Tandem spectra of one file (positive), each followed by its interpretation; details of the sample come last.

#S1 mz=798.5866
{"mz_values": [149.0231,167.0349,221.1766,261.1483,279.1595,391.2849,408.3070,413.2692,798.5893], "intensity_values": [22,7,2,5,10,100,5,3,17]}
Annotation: C48H80NO8+; most likely C24H38O4 as [2M+NH4]+. No structure assigned. Class: Benzene and substituted derivatives. Another ion of the same compound would help confirm this. It comes off at 3.4 min.
Peaks:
- 149.0231 = C8H5O3+
- 167.0349 = C8H7O4+
- 261.1483 = C16H21O3+
- 279.1595 = C16H23O4+
- 391.2849 = C24H39O4+
- 798.5893 = C48H80NO8+ precursor

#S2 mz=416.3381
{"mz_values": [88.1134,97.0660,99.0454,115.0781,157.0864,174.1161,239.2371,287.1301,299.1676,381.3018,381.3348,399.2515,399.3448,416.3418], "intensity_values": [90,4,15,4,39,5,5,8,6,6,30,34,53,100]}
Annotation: Small ions: 99.0454 C5H7O2+, 88.1134 C5H14N+. It comes off at 3.6 min.

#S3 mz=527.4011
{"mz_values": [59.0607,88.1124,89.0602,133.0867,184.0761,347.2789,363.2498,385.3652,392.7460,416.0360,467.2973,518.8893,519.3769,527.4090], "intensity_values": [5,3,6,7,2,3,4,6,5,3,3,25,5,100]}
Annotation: Small ions: 133.0867 C6H13O3+, 89.0602 C4H9O2+, 88.1124 C5H14N+, 59.0607 C2H7N2+. It comes off at 3.7 min.

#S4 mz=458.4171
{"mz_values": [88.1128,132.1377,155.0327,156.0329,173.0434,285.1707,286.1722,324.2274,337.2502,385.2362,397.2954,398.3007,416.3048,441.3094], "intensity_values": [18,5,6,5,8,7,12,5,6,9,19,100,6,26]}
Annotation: Small ions: 132.1377 C7H18NO+, 88.1128 C5H14N+. It comes off at 3.7 min.

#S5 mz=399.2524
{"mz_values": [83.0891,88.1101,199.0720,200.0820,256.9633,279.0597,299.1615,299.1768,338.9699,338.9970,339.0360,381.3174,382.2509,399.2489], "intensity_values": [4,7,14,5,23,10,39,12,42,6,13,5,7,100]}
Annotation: Ion formula C18H40O7P+; adduct and structure open. It comes off at 3.8 min.

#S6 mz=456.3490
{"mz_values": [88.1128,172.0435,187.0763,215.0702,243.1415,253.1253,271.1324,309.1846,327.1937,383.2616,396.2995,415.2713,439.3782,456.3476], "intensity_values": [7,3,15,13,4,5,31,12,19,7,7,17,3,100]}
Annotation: Best ion formula, uncertain: C29H46NO3+. It comes off at 4.2 min.
Peaks:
- 88.1128 = C5H14N+
- 187.0763 = C12H11O2+
- 215.0702 = C13H11O3+
- 271.1324 = C17H19O3+
- 383.2616 = C25H35O3+
- 456.3476 = C29H46NO3+ precursor

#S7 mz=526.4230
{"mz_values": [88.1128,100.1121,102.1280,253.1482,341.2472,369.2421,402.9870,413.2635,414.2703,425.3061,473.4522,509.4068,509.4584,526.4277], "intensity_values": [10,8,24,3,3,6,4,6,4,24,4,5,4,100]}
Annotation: Best ion formula, uncertain: C34H56NO3+. A better scan would help confirm this. It comes off at 4.2 min.
Peaks:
- 88.1128 = C5H14N+
- 100.1121 = C6H14N+
- 102.1280 = C6H16N+
- 253.1482 = C17H19NO+•
- 341.2472 = C23H33O2+
- 369.2421 = C24H33O3+
- 425.3061 = C28H41O3+
- 526.4277 = C34H56NO3+ precursor
Chance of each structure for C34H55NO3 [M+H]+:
- 0.30 CCCCN(C)C(=O)CCCCCCCCCCC1Cc2cc(O)ccc2C2CCC3(C)C(O)CCC3C12
- 0.70 none of these

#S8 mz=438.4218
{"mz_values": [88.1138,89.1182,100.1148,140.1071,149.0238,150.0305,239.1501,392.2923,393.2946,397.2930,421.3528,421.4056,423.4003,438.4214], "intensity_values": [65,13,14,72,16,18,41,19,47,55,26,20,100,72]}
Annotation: Unassigned. It comes off at 4.3 min.

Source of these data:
Species: Mus musculus
Sample: material: plasma; health: control; enos background: +/+; genotype: db/m
Dataset: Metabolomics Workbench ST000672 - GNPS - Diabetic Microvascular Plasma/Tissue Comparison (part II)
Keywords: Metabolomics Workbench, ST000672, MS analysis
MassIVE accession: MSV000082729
